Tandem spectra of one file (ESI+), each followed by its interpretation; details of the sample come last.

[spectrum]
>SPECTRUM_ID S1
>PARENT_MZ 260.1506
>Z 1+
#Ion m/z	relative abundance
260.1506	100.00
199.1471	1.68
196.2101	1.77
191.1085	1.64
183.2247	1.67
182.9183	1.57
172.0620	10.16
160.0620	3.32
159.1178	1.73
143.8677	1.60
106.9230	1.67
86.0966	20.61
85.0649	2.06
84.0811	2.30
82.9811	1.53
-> Fragments with one fitting formula: 86.0966 C5H12N+, 85.0649 C5H9O+, 84.0811 C5H10N+. Commonly read as 86.0966 (leucine or isoleucine immonium), though other structures fit. Formula: undetermined. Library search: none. Observed at 3.1 min.

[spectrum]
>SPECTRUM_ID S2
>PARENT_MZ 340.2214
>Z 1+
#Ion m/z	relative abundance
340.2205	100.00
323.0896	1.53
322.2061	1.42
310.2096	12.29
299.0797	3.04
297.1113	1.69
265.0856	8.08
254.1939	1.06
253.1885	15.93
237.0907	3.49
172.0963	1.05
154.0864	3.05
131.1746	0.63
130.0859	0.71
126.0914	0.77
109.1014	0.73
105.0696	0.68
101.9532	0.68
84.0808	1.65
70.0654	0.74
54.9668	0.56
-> Fragments with one fitting formula: 154.0864 C8H12NO2+, 84.0808 C5H10N+. Formula: undetermined. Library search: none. Observed at 3.1 min.

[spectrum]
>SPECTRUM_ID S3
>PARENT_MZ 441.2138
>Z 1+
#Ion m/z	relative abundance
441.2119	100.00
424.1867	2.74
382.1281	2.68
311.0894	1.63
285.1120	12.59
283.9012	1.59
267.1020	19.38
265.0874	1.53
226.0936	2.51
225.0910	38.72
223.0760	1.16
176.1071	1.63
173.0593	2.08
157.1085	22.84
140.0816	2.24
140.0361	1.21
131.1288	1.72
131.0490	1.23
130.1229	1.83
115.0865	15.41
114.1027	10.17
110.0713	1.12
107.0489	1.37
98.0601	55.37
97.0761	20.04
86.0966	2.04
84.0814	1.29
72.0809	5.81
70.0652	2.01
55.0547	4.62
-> C23H29N4O5+; most likely C23H28N4O5 as [M+H]+. No structure assigned. Confidence 0.77. Observed at 3.1 min.
Chance of each structure for C23H28N4O5 [M+H]+: N=C(N)NCCCCNC(=O)C1c2cc(CCC(=O)O)ccc2OC1c1ccc(O)cc1 (in silico) (13%) | N=C(N)NCCCCNC(=O)C1C(c2ccc(O)cc2)C(C(=O)O)C1c1ccc(O)cc1 (in silico) (3%) | none of these (84%)
Peak formulas, by exact mass: 55.0547 = C4H7+ | 72.0809 = C4H10N+ | 97.0761 = C5H9N2+ | 98.0601 = C5H8NO+ | 114.1027 = C5H12N3+ | 115.0865 = C5H11N2O+ | 140.0816 = C6H10N3O+ | 157.1085 = C6H13N4O+ | 225.0910 = C15H13O2+ | 267.1020 = C17H15O3+ | 285.1120 = C17H17O4+ | 424.1867 = C23H26N3O5+ | 441.2119 = precursor

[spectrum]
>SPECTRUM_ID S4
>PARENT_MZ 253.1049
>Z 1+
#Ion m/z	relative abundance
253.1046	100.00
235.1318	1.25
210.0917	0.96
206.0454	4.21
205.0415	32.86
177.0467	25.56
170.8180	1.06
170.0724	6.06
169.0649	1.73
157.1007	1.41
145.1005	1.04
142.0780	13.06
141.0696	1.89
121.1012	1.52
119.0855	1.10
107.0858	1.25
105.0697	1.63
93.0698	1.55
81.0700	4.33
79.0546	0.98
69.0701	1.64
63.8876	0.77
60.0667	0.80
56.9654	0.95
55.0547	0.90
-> Ion formula probably C11H18NaO5+. Another ion of the same compound would help confirm this. Observed at 3.1 min.

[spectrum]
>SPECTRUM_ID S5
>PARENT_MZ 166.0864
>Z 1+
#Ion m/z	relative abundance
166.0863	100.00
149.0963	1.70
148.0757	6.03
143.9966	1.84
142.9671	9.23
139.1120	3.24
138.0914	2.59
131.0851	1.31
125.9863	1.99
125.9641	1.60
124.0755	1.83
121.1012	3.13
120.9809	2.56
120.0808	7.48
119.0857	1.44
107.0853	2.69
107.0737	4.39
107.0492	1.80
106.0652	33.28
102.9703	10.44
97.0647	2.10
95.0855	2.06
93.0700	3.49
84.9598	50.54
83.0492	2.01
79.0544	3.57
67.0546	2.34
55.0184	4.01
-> C9H12NO2+; most likely C9H11NO2 as [M+H]+. No structure assigned. Observed at 3.1 min.

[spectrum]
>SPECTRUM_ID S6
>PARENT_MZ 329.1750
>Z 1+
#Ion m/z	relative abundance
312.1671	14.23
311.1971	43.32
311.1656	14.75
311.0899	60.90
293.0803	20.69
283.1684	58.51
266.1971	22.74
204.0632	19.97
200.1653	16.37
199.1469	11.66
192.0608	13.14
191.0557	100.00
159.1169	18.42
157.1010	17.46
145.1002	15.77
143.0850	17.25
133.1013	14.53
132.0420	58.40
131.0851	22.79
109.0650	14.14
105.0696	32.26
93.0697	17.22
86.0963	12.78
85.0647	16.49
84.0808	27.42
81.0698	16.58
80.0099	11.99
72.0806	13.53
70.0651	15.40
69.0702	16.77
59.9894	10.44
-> Losses from the precursor: H2O to 311.1656. Fragments with one fitting formula: 159.1169 C12H15+, 157.1010 C12H13+, 143.0850 C11H11+, 133.1013 C10H13+, 131.0851 C10H11+, 109.0650 C7H9O+, 105.0696 C8H9+, 93.0697 C7H9+, 86.0963 C5H12N+, 85.0647 C5H9O+, 84.0808 C5H10N+, 81.0698 C6H9+, 72.0806 C4H10N+, 70.0651 C4H8N+, 69.0702 C5H9+. Commonly read as 84.0808 (lysine or pipecolate immonium), 70.0651 (proline immonium), though other structures fit. Formula: undetermined. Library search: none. Observed at 3.1 min.

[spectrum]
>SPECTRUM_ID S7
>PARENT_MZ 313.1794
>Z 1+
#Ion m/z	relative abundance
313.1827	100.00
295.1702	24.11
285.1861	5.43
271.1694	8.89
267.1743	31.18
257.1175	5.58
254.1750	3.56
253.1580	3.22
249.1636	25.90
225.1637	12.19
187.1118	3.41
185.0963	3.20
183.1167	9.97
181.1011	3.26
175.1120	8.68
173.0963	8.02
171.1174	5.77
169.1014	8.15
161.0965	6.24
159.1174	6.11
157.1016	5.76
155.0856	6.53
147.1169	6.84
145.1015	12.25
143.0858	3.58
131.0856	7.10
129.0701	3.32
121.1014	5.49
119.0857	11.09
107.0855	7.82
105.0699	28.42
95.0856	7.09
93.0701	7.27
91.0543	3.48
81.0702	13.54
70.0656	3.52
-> Losses from the precursor: H2O to 295.1702, C2H2O to 271.1694, CH2O2 to 267.1743, CH2O2 + H2O to 249.1636. Fragments with one fitting formula: 171.1174 C13H15+, 169.1014 C13H13+, 159.1174 C12H15+, 157.1016 C12H13+, 155.0856 C12H11+, 147.1169 C11H15+, 145.1015 C11H13+, 143.0858 C11H11+, 131.0856 C10H11+, 129.0701 C10H9+, 121.1014 C9H13+, 119.0857 C9H11+, 107.0855 C8H11+, 105.0699 C8H9+, 95.0856 C7H11+, 93.0701 C7H9+, 91.0543 C7H7+, 81.0702 C6H9+, 70.0656 C4H8N+. Formula: undetermined. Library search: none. Observed at 3.1 min.

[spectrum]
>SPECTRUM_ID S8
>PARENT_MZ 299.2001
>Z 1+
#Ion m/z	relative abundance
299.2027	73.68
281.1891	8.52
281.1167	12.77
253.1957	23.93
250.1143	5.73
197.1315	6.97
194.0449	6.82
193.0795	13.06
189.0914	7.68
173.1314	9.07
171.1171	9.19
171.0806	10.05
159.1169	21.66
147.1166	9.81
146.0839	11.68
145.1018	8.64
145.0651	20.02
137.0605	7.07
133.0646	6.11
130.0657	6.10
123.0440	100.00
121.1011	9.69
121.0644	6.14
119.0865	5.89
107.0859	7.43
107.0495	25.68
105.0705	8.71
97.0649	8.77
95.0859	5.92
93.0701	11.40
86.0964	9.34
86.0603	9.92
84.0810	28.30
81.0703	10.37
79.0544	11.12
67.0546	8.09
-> Losses from the precursor: CH2O2 to 253.1957. Fragments with one fitting formula: 171.1171 C13H15+, 159.1169 C12H15+, 147.1166 C11H15+, 145.1018 C11H13+, 137.0605 C8H9O2+, 123.0440 C7H7O2+, 121.1011 C9H13+, 107.0859 C8H11+, 107.0495 C7H7O+, 105.0705 C8H9+, 97.0649 C6H9O+, 95.0859 C7H11+, 93.0701 C7H9+, 86.0964 C5H12N+, 86.0603 C4H8NO+, 84.0810 C5H10N+, 81.0703 C6H9+, 79.0544 C6H7+, 67.0546 C5H7+. Commonly read as 84.0810 (lysine or pipecolate immonium), though other structures fit. Formula: undetermined. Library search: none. Observed at 3.1 min.

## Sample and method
Source: Mus musculus
MS platform: Q Exactive
Sample: sleep: sleep deprivation; method: C18 reverse phase, positive mode, Q Exactive; treatment: MV; time: surgery; extract: methanol-water (1:1); strain: C57BL/6N; latitude and longitude as deposited: 42.06 N, 87.67 W; material: stool
Title: ONR Primary - Stool
Accession: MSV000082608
